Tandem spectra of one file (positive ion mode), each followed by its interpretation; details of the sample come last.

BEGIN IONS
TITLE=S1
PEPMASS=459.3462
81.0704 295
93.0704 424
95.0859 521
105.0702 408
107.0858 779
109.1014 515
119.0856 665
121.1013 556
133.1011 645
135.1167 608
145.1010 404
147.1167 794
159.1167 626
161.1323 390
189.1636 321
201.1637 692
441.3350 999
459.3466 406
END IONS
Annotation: Fragment formulas: 201.1637 C15H21+, 147.1167 C11H15+, 107.0858 C8H11+. Ion C29H47O4+, likely [M+H]+ of C29H46O4; structure open. Class: Prenol lipids. (p = 0.79). Collision energy 27.5.

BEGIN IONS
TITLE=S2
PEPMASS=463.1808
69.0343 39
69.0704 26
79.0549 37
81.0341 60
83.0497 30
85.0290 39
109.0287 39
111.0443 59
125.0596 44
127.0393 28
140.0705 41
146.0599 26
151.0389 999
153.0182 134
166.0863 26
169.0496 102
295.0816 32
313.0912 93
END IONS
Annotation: Fragments with one fitting formula: 169.0496 C8H9O4+, 111.0443 C6H7O2+, 81.0341 C5H5O+. Collision energy 27.5.

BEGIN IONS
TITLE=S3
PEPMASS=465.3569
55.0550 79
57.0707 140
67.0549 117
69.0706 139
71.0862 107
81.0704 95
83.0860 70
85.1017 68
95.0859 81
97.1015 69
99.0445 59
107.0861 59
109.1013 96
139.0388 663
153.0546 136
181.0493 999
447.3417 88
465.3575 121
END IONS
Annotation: Peaks explained: 181.0493 C9H9O4+, 139.0388 C7H7O3+, 69.0706 C5H9+, 57.0707 C4H9+. Ion C28H49O5+, likely [M+H]+ of C28H48O5; structure open. (p = 0.79). Collision energy 27.5.

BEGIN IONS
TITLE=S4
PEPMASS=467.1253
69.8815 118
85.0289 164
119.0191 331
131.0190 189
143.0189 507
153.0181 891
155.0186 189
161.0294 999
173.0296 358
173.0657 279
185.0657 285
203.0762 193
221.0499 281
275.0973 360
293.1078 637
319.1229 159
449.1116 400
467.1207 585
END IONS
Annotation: Fragments with one fitting formula: 85.0289 C4H5O2+. Collision energy 27.5.

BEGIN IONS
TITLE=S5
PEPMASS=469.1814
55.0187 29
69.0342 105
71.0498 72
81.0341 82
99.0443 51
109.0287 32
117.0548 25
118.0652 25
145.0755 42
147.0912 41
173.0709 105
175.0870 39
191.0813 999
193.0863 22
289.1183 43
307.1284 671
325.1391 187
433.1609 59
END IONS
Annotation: Peaks explained: 307.1284 C15H19N2O5+, 191.0813 C10H11N2O2+. Tentative composition C21H29N2O10+. (p = 0.85). Collision energy 27.5.

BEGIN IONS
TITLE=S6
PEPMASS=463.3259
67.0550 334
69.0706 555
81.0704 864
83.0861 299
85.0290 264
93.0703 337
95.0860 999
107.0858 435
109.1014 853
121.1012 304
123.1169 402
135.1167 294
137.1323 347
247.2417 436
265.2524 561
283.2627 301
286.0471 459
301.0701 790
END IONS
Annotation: Tentative formulas, best first: C24H47O8+, score 0.62. If right, neutral C24H46O8, [M+H]+. If C24H47O8+: assigned ions: 265.2524 C18H33O+, 109.1014 C8H13+, 95.0860 C7H11+, 81.0704 C6H9+. Mass differences fit C6H12O6 to 283.2627. Collision energy 27.5.

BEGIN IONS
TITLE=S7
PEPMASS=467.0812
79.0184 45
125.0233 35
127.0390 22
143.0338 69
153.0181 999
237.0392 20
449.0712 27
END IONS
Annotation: Main product ions: 153.0181 C7H5O4+, 143.0338 C6H7O4+, 79.0184 C5H3O+. Tentatively O=C(OCC1OC(OC(=O)c2cc(O)c(O)c(O)c2)C(O)C(O)C1O)c1cc(O)c(O)c(O)c1 or a related isomer (C20H20O14, [M+H-H2O]+). Class: Benzene and substituted derivatives. (p = 0.57). Collision energy 27.5.
Ranked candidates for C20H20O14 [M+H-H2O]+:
- Hamamelitannin, O=C(OCC1OC(O)C(O)(COC(=O)c2cc(O)c(O)c(O)c2)C1O)c1cc(O)c(O)c(O)c1 (0.10)
- O=C(OCC1OC(O)C(OC(=O)c2cc(O)c(O)c(O)c2)C(O)C1O)c1cc(O)c(O)c(O)c1 (0.09)
- O=C(OCC1OC(OC(=O)c2cc(O)c(O)c(O)c2)C(O)C(O)C1O)c1cc(O)c(O)c(O)c1 (0.08)
- O=CC(O)C(O)C(OC(=O)c1cc(O)c(O)c(O)c1)C(O)COC(=O)c1cc(O)c(O)c(O)c1 (0.06)
- O=C(OCC1OC(O)C(O)C(OC(=O)c2cc(O)c(O)c(O)c2)C1O)c1cc(O)c(O)c(O)c1 (0.04)
- something else (0.63)

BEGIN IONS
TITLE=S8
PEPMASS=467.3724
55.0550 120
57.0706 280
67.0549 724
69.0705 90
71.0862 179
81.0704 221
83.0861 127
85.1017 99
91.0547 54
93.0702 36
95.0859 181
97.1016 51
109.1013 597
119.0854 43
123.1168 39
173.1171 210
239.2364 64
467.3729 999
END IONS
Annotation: Main product ions: 109.1013 C8H13+, 67.0549 C5H7+. Tentative composition C28H51O5+. (p = 0.81). Collision energy 27.5.

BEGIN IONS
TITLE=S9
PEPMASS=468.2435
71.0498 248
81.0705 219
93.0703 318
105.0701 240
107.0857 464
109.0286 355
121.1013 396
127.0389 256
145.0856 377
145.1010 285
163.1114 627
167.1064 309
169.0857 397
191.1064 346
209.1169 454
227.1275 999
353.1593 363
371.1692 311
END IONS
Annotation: Tentative formulas, best first: C20H38NO11+, score 0.89. If C20H38NO11+: assigned ions: 227.1275 C12H19O4+, 209.1169 C12H17O3+, 169.0857 C9H13O3+, 163.1114 C11H15O+, 121.1013 C9H13+, 107.0857 C8H11+. Collision energy 27.5.

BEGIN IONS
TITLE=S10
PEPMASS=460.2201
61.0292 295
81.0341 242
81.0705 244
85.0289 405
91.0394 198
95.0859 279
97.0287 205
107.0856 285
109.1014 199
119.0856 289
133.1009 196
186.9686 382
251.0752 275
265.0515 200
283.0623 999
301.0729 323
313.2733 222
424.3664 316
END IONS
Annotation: Fragments with one fitting formula: 119.0856 C9H11+, 109.1014 C8H13+, 107.0856 C8H11+, 97.0287 C5H5O2+, 95.0859 C7H11+, 85.0289 C4H5O2+, 81.0705 C6H9+, 81.0341 C5H5O+. Collision energy 27.5.

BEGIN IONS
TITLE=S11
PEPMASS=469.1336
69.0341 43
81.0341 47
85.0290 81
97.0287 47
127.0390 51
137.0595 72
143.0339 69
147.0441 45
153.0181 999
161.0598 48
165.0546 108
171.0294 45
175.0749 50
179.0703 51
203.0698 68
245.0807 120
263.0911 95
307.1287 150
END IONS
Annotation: Fragments: 263.0911 C14H15O5+, 245.0807 C14H13O4+, 165.0546 C9H9O3+, 153.0181 C7H5O4+. Tentatively O=C(OCC1OC(OCCc2ccc(O)c(O)c2)C(O)C(O)C1O)c1cc(O)c(O)c(O)c1 or a related isomer (C21H24O12, [M+H]+). (p = 0.51). Collision energy 27.5.
Ranked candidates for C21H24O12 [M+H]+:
- O=C(OCC1OC(OCCc2ccc(O)c(O)c2)C(O)C(O)C1O)c1cc(O)c(O)c(O)c1 (0.18)
- something else (0.82)

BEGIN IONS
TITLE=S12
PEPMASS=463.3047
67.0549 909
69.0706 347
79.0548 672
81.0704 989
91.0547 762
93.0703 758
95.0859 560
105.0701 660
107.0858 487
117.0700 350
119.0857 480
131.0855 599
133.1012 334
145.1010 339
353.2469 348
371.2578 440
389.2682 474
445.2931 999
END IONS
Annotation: Fragments with one fitting formula: 131.0855 C10H11+, 107.0858 C8H11+, 105.0701 C8H9+, 95.0859 C7H11+, 93.0703 C7H9+, 91.0547 C7H7+, 81.0704 C6H9+, 79.0548 C6H7+. Collision energy 27.5.

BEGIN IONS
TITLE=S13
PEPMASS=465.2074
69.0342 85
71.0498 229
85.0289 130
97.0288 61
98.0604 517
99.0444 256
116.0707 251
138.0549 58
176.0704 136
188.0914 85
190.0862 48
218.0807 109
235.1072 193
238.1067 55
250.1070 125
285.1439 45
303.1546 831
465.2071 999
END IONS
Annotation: Main product ions: 303.1546 C13H23N2O6+, 116.0707 C5H10NO2+, 99.0444 C5H7O2+, 98.0604 C5H8NO+. Tentatively COC1=C(NC(CCC(N)=O)COC2OC(CO)C(O)C(O)C2O)CC(O)(CO)CC1=O or a related isomer (C19H32N2O11, [M+H]+). (p = 0.51). Collision energy 27.5.
Ranked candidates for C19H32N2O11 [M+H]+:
- COC1=C(NC(CCC(N)=O)COC2OC(CO)C(O)C(O)C2O)CC(O)(CO)CC1=O (0.26)
- COC1=C(NC(CCC(N)=O)COC2C(CO)OC(O)C(O)C2O)CC(O)(CO)CC1=O (0.13)
- something else (0.61)

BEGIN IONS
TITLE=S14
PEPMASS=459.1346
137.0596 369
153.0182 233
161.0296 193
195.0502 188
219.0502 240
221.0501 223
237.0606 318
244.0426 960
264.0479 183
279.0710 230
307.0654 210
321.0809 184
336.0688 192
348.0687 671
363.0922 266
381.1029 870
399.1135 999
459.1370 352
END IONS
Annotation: Tentative formulas, best first: C16H27O15+, score 0.65. If C16H27O15+: peaks explained: 399.1135 C14H23O13+, 381.1029 C14H21O12+, 237.0606 C8H13O8+, 137.0596 C8H9O2+. Mass differences fit C2H4O2 to 399.1135, C6H12O6 to 279.0710. Collision energy 27.5.

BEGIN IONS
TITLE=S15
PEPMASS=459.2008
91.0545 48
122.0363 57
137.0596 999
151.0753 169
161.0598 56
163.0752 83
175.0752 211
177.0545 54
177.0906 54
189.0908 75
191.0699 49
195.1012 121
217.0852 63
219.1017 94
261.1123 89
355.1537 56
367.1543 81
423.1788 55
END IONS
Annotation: Tentative composition C25H31O8+. (p = 0.86). Collision energy 27.5.

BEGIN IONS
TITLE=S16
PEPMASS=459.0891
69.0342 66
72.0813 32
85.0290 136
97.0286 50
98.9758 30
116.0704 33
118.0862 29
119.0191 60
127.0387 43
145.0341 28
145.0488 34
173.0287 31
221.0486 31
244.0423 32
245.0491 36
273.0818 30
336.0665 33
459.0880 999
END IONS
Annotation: Fragments with one fitting formula: 127.0387 C6H7O3+, 118.0862 C5H12NO2+, 116.0704 C5H10NO2+, 97.0286 C5H5O2+, 85.0290 C4H5O2+, 72.0813 C4H10N+. Collision energy 27.5.

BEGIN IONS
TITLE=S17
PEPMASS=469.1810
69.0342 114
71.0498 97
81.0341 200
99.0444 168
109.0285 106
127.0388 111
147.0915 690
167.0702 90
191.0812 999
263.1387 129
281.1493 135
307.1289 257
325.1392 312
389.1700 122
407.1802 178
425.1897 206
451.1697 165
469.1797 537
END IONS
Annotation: Main product ions: 325.1392 C15H21N2O6+, 307.1289 C15H19N2O5+, 191.0812 C10H11N2O2+, 147.0915 C9H11N2+, 99.0444 C5H7O2+, 81.0341 C5H5O+. Tentative composition C21H29N2O10+. (p = 0.63). Collision energy 27.5.

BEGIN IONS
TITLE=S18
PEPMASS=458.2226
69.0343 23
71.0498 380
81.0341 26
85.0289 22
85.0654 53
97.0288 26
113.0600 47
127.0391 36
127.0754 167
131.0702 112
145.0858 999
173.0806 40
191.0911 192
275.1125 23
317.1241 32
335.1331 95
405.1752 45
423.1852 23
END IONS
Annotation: Main product ions: 191.0911 C8H15O5+, 145.0858 C7H13O3+, 127.0754 C7H11O2+, 71.0498 C4H7O+. Ion C18H36NO12+, likely [M+NH4]+ of C18H32O12; structure open. Class: Saccharolipids. (p = 0.86). Collision energy 27.5.

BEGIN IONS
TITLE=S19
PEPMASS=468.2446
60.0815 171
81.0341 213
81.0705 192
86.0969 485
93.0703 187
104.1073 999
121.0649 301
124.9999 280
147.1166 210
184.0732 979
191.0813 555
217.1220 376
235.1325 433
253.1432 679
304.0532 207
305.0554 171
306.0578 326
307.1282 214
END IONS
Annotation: Fragments with one fitting formula: 147.1166 C11H15+, 121.0649 C8H9O+, 104.1073 C5H14NO+, 93.0703 C7H9+, 86.0969 C5H12N+, 81.0705 C6H9+, 81.0341 C5H5O+. Collision energy 27.5.

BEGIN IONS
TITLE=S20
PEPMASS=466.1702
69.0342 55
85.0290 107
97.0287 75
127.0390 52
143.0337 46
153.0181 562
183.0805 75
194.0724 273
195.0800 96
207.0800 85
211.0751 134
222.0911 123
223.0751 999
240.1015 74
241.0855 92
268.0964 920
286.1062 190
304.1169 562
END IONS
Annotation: Ion C22H28NO10+, likely [M+H]+ of C22H27NO10; structure open. (p = 0.82). Collision energy 27.5.

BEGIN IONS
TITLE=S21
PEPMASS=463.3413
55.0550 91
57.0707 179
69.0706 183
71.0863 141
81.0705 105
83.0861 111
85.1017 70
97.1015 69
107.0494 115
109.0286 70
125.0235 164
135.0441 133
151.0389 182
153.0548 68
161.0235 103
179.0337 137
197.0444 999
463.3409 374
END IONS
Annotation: Main product ions: 197.0444 C9H9O5+, 69.0706 C5H9+. Tentative composition C28H47O5+. (p = 0.85). Collision energy 27.5.
Ranked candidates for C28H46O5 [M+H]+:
- COC1=C(OC)C(=O)C(CC=C(C)CCCC(C)CCCC(C)CCCC(C)C)=C(O)C1=O (0.10)
- something else (0.90)

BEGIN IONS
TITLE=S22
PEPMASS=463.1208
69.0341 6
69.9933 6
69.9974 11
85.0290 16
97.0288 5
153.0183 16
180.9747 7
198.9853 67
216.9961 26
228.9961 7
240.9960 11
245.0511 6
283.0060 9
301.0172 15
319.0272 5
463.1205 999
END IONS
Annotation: Tentative composition C20H24NaO11+. (p = 0.80). Collision energy 27.5.

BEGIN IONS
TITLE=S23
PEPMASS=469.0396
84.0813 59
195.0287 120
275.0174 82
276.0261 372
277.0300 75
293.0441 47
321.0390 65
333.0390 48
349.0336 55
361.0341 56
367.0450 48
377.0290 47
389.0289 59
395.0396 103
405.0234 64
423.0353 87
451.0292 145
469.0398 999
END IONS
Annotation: Mass differences fit H2O to 451.0292, CH2O2 to 423.0353, CH2O2 + H2O to 405.0234, C2H2O3 to 395.0396. Fragments with one fitting formula: 84.0813 C5H10N+. Collision energy 27.5.

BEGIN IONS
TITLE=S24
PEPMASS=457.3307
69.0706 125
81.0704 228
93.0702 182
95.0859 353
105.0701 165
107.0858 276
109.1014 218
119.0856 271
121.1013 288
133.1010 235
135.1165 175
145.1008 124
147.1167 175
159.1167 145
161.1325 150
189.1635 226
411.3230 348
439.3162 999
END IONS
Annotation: Peaks explained: 121.1013 C9H13+, 119.0856 C9H11+, 107.0858 C8H11+, 95.0859 C7H11+. The ion is C29H45O4+. (p = 0.99). Collision energy 27.5.
Ranked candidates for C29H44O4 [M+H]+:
- CC(C)=CCCC1=C2C(CC3(C)C2CC(O)C2C4(C)CCC(O)C(C)C4CCC23C)OC1=O (0.10)
- something else (0.90)

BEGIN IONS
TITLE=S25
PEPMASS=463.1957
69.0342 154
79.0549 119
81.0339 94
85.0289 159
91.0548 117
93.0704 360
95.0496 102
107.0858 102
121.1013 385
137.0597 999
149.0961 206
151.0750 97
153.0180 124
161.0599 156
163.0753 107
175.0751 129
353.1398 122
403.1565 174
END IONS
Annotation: Fragment formulas: 137.0597 C8H9O2+, 121.1013 C9H13+. Tentative composition C24H31O9+. (p = 0.86). Collision energy 27.5.

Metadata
Species named by the depositors: Quercus aliena var. acutiserrata
Instrument: Q Exactive
Dataset: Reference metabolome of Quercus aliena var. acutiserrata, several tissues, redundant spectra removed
